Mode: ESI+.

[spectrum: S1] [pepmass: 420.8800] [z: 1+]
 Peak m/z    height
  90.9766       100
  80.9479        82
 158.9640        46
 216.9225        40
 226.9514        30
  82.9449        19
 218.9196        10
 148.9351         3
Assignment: Likely inorganic or metal-containing ion. Retention 7.7 min.

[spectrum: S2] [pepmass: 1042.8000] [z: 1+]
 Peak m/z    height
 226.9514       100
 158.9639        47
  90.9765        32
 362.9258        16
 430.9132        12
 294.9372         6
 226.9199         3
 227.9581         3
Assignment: Probably not a sample metabolite as such: salt cluster ion, C15H11O26F6Na14+. Retention 7.7 min.

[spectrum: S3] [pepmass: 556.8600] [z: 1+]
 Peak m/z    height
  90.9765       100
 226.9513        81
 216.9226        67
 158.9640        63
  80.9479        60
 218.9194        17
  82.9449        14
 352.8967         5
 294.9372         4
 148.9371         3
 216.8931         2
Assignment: Likely inorganic or metal-containing ion. Retention 7.7 min.

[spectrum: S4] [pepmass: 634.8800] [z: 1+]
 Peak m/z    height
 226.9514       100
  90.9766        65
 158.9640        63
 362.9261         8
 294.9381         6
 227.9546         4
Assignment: Likely inorganic or metal-containing ion. Retention 7.7 min.

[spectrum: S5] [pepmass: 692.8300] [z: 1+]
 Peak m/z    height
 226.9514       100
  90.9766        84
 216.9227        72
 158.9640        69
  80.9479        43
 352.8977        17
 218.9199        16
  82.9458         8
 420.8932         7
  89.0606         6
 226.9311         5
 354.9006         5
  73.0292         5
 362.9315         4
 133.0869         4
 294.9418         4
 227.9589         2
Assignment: Likely inorganic or metal-containing ion. Retention 7.7 min.

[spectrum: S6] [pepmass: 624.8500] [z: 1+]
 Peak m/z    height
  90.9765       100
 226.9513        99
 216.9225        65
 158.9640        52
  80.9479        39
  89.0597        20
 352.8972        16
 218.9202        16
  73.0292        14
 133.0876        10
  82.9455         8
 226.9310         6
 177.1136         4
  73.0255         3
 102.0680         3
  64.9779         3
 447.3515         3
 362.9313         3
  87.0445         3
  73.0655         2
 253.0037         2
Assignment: Likely inorganic or metal-containing ion. Retention 7.7 min.

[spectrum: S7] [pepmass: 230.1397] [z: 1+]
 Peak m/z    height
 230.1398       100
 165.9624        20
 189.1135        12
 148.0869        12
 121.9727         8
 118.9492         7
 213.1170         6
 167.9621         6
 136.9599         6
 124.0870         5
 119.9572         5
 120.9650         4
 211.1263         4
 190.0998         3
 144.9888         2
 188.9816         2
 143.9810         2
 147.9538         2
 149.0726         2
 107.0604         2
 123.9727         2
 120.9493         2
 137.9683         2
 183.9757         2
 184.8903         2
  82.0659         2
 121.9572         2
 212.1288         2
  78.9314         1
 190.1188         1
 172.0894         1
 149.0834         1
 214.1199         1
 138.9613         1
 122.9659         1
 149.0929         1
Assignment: Best ion formula, uncertain: C12H16N5+. Retention 7.7 min.

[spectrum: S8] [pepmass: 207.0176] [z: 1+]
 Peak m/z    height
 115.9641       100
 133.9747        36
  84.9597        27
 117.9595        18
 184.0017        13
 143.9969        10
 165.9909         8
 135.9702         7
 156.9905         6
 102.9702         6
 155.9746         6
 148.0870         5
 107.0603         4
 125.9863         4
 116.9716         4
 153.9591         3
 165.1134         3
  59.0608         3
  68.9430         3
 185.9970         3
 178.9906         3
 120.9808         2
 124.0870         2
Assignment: Likely inorganic or metal-containing ion. Retention 7.7 min.

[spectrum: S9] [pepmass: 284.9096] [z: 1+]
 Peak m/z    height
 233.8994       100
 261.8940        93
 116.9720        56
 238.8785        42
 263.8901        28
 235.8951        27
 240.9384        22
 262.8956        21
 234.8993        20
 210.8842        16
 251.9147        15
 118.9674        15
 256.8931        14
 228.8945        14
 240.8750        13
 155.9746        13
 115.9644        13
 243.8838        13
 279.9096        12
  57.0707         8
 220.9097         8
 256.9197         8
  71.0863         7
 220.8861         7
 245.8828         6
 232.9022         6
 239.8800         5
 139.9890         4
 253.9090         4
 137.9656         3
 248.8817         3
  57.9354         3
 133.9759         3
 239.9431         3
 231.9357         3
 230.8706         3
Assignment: Likely inorganic or metal-containing ion. Retention 7.7 min.

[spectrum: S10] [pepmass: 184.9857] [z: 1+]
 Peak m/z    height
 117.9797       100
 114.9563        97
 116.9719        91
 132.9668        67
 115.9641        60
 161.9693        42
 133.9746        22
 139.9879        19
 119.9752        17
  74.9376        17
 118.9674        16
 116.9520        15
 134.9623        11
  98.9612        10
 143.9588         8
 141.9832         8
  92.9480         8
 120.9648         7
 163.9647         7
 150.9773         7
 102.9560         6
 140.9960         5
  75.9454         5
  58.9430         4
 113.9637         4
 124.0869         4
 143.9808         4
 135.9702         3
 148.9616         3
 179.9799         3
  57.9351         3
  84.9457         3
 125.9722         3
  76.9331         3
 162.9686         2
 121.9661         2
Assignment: Likely inorganic or metal-containing ion. Retention 7.7 min.

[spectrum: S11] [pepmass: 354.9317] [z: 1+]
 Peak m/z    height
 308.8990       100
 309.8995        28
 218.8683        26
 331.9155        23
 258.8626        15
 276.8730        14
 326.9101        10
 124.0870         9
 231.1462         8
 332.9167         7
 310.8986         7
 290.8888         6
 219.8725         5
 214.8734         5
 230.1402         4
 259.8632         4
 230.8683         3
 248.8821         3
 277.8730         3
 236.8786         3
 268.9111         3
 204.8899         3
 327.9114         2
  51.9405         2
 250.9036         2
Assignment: Likely inorganic or metal-containing ion. Retention 7.7 min.

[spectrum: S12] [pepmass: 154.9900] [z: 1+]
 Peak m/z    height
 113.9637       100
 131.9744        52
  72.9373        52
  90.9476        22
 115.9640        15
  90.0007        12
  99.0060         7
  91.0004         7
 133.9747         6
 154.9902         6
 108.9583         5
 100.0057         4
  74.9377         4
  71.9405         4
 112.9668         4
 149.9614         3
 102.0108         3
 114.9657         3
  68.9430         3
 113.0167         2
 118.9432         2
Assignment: Likely inorganic or metal-containing ion. Retention 7.7 min.

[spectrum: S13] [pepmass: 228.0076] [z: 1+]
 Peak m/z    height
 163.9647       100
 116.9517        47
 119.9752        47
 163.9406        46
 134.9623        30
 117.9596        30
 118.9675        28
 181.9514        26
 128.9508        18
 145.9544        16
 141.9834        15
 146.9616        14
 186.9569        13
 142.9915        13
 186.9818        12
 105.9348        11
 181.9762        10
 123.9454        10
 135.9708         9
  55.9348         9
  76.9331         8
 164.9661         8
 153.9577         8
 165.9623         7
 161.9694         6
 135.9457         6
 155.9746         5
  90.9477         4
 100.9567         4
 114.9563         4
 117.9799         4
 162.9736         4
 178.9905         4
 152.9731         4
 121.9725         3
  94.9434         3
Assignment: Likely inorganic or metal-containing ion. Retention 7.7 min.

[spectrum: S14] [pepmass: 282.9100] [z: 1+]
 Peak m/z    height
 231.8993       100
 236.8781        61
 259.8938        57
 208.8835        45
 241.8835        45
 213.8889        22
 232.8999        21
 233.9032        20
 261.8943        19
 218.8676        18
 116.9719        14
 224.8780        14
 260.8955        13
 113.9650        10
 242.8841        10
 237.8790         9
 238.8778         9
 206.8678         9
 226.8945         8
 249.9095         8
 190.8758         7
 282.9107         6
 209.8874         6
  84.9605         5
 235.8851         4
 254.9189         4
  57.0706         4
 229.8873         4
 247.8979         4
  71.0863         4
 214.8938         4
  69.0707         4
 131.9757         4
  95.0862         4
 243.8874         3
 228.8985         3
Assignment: Likely inorganic or metal-containing ion. Retention 7.7 min.

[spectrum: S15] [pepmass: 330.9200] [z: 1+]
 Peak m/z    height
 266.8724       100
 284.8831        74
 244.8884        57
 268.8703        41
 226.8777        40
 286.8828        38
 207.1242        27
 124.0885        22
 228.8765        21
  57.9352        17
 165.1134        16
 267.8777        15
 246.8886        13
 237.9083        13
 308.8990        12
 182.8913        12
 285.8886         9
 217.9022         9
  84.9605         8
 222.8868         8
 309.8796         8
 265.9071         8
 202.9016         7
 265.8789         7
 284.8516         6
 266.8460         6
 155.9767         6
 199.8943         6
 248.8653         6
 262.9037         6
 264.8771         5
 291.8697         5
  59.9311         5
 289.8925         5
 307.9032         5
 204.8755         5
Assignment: Likely inorganic or metal-containing ion. Retention 7.7 min.

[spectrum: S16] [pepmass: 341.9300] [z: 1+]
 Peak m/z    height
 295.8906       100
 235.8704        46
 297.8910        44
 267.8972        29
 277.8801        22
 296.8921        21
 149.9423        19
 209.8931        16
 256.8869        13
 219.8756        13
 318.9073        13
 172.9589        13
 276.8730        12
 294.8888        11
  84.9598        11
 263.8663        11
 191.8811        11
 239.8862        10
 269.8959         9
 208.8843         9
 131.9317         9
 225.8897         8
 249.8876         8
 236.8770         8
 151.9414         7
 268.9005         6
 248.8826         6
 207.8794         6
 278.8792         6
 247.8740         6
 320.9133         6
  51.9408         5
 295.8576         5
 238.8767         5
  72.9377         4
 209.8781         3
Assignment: Likely inorganic or metal-containing ion. Retention 7.7 min.

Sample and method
Species: Homo sapiens
MS platform: Q Exactive
Preparation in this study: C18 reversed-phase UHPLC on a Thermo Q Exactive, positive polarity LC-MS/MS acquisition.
Material: feces
Method: C18 RP-UHPLC, positive mode, Q Exactive
Dataset: ONR HumanStudy
Keywords: Sleep
Repository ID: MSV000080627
